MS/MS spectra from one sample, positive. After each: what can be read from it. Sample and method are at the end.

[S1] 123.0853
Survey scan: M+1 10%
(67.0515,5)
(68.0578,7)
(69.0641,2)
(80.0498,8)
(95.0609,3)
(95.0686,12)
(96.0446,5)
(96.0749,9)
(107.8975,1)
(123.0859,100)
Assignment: Losses from the precursor: HCN to 96.0749. tR 1584 s. Collision energy 53.

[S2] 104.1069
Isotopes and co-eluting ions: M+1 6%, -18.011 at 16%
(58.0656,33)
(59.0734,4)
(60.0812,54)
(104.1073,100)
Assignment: Losses from the precursor: C2H6O to 58.0656. Tentatively Choline, C[N+](C)(C)CCO (C5H14NO, [M]+). tR 1585 s. Collision energy 53.
Chance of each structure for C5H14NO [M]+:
0.67 Choline, C[N+](C)(C)CCO
0.33 not listed

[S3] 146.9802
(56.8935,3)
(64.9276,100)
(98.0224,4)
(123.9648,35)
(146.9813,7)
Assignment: Reads as inorganic or metal-containing ion. tR 1585 s. Collision energy 53.

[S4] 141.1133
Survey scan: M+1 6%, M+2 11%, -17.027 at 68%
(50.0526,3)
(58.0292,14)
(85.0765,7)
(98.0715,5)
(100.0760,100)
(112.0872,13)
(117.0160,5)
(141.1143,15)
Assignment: Peaks explained: 112.0872 C5H10N3+, 98.0715 C4H8N3+, 85.0765 C4H9N2+. Composition C6H13N4+; not identified further. Some main peaks are unassigned, so the spectrum may be mixed. tR 1585 s. Collision energy 53.

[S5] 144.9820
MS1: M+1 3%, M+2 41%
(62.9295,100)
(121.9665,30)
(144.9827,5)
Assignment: Reads as inorganic or metal-containing ion. A better scan would help confirm this. tR 1588 s. Collision energy 53.

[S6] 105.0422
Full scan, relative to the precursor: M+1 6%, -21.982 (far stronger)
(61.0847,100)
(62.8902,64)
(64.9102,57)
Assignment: Best ion formula, uncertain: C4H6N2Na+. Another ion of the same compound would help confirm this. tR 1588 s. Collision energy 53.

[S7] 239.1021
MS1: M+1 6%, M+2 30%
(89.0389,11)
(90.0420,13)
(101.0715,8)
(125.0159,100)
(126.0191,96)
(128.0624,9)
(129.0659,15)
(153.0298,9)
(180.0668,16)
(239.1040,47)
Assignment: Composition C13H17ClNO+; not identified further. What was isolated is the M+1 isotope of that ion. tR 1588 s. Collision energy 53.

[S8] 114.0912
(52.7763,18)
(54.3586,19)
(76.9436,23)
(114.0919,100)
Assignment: Best ion formula, uncertain: C6H12NO+. A better scan would help confirm this. The spectrum may be mixed. tR 1588 s. Collision energy 53.

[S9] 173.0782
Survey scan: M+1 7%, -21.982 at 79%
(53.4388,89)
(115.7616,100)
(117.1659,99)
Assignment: Best ion formula, uncertain: C6H14NaO4+. Another ion of the same compound would help confirm this. Some main peaks are unassigned, so the spectrum may be mixed. tR 1589 s. Collision energy 53.

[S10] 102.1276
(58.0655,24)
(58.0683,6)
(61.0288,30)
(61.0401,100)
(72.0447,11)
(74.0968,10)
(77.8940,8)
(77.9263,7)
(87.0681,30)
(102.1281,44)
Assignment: Peaks explained: 74.0968 C4H12N+, 58.0655 C3H8N+. Likely formula C6H15N ([M+H]+, ion C6H16N+). Some main peaks are unassigned, so the spectrum may be mixed. The spectrum may be mixed. tR 1589 s. Collision energy 53.

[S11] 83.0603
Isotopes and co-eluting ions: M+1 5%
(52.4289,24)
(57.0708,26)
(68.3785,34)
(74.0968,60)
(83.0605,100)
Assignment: Best ion formula, uncertain: C4H7N2+. Some main peaks are unassigned, so the spectrum may be mixed. tR 1591 s. Collision energy 53.

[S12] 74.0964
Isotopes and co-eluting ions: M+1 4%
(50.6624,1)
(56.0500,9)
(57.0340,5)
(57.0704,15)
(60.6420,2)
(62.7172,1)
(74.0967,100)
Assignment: Losses from the precursor: NH3 to 57.0704. Composition C4H12N+; not identified further. tR 1591 s. Collision energy 53.

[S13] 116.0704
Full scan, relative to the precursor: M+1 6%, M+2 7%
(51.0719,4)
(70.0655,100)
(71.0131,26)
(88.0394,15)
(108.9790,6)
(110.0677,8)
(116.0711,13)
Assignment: Losses from the precursor: C2H4 to 88.0394, C2H7N to 71.0131, CH2O2 to 70.0655. Tentatively Proline, O=C(O)C1CCCN1 (C5H9NO2, [M+H]+). Class: Carboxylic acids and derivatives. tR 1591 s. Collision energy 53.
Chance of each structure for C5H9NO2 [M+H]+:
0.59 Proline, O=C(O)C1CCCN1
0.41 not listed

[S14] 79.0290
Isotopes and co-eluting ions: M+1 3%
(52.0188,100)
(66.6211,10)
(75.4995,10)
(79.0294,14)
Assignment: Losses from the precursor: HCN to 52.0188. Likely formula C4H2N2 ([M+H]+, ion C4H3N2+). A better scan would help confirm this. tR 1592 s. Collision energy 53.
Chance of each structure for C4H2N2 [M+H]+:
0.30 fumaronitrile, N#CC=CC#N
0.03 2-methylidenepropanedinitrile, C=C(C#N)C#N
0.67 not listed

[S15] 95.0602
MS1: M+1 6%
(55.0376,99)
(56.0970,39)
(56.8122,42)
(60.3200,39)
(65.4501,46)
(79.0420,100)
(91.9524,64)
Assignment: Composition C5H7N2+; not identified further. A better scan would help confirm this. Some main peaks are unassigned, so the spectrum may be mixed. tR 1592 s. Collision energy 53.

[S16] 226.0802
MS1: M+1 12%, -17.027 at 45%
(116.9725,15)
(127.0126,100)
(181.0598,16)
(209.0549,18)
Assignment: Losses from the precursor: NH3 to 209.0549, CH3NO to 181.0598. Composition C12H15ClNO+; not identified further. What was isolated is the M+2 isotope of that ion. tR 1592 s. Collision energy 53.

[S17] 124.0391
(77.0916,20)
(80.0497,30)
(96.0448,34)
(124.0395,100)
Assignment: Losses from the precursor: CO to 96.0448, CO2 to 80.0497. Likely formula C6H5NO2 ([M+H]+, ion C6H6NO2+). The spectrum may be mixed. tR 1592 s. Collision energy 53.
Chance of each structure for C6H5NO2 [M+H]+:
0.48 nicotinic acid, O=C(O)c1cccnc1
0.25 Isonicotinic acid, O=C(O)c1ccncc1
0.04 Picolinic acid, O=C(O)c1ccccn1
0.23 not listed

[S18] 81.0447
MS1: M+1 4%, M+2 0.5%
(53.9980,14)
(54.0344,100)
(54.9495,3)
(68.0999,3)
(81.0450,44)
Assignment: Losses from the precursor: HCN to 54.0344. Likely formula C4H4N2 ([M+H]+, ion C4H5N2+). tR 1595 s. Collision energy 53.
Chance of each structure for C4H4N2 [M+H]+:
0.37 Pyrimidine, c1cncnc1
0.18 Pyrazine, c1cnccn1
0.05 Pyridazine, c1ccnnc1
0.40 not listed

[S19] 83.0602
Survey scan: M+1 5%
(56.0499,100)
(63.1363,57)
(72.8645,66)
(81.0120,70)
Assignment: Losses from the precursor: HCN to 56.0499. Composition C4H7N2+; not identified further. A better scan would help confirm this. Some main peaks are unassigned, so the spectrum may be mixed. tR 1595 s. Collision energy 53.

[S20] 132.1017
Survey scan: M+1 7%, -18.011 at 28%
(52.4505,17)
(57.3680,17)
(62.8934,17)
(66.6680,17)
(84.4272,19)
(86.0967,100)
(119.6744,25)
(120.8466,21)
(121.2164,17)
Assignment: Losses from the precursor: CH2O2 to 86.0967. Likely formula C6H13NO2 ([M+H]+, ion C6H14NO2+). Some main peaks are unassigned, so the spectrum may be mixed. tR 1595 s. Collision energy 53.

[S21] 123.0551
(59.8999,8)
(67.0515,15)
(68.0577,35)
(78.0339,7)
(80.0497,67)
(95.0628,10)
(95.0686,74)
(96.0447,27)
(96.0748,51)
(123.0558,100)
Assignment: Losses from the precursor: HCN to 96.0447, HNCO to 80.0497. Composition C6H7N2O+; not identified further. The spectrum may be mixed. tR 1595 s. Collision energy 53.

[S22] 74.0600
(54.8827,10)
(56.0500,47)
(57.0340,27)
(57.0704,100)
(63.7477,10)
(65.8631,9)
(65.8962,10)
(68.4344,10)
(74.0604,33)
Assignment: Losses from the precursor: H2O to 56.0500. Best ion formula, uncertain: C3H8NO+. The call may need more than this one scan. The spectrum may be mixed. tR 1595 s. Collision energy 53.

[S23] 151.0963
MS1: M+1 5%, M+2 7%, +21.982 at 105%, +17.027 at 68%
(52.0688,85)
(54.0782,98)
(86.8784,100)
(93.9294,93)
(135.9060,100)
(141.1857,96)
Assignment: Likely formula C6H14O4 ([M+H]+, ion C6H15O4+). Some main peaks are unassigned, so the spectrum may be mixed. tR 1596 s. Collision energy 53.

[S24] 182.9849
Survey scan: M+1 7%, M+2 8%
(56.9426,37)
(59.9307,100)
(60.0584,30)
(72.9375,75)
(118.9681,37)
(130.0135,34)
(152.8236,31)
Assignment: Reads as inorganic or metal-containing ion. tR 1598 s. Collision energy 53.

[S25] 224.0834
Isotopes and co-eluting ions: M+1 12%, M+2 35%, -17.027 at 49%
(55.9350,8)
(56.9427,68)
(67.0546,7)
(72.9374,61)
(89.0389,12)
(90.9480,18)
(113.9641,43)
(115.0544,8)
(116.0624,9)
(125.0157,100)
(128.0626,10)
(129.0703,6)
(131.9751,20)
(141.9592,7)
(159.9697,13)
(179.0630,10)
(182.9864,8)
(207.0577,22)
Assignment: Losses from the precursor: NH3 to 207.0577. tR 1598 s. Collision energy 53.

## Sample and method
Species: Rattus norvegicus
Mass spectrometer: Thermo Q Exactive Orbitrap
Preparation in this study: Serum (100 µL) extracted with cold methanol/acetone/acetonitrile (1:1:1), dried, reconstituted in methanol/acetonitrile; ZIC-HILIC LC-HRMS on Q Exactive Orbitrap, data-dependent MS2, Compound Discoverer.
Treatment: fluoxetine
Health: control (group housed)
Time: 3 weeks treatment
Material: serum
Dose: 15 mg/kg/day
Data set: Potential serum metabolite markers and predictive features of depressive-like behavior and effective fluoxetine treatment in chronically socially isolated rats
